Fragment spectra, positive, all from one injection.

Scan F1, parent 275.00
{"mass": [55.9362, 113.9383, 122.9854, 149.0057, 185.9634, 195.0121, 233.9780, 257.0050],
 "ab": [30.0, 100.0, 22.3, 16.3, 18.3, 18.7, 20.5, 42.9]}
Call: Likely inorganic or metal-containing ion. A better scan would help confirm this. Eluted at 202 s.

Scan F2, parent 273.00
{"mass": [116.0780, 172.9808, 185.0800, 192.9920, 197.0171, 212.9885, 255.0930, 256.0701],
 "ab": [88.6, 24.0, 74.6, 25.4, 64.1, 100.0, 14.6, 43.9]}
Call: Likely inorganic or metal-containing ion. A better scan would help confirm this. Eluted at 202 s.

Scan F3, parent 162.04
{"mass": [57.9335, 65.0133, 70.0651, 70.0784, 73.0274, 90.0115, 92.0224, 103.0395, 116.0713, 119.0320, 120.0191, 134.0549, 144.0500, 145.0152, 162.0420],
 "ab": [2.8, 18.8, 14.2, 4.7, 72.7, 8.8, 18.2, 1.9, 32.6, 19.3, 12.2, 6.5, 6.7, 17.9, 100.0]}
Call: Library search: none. No confident formula. Eluted at 202 s.

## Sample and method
Sample origin: Mus musculus
Mass spectrometer: ABI Sciex 5600 TripleTOF
Sample: genotype: Ahr heterozygous (Ahr+/-); material: serum; treatment: none (chow diet); chromatography: Reversed phase; ACQUITY UPLC BEH C18 (100 x 2.1mm,1.7um)
Title: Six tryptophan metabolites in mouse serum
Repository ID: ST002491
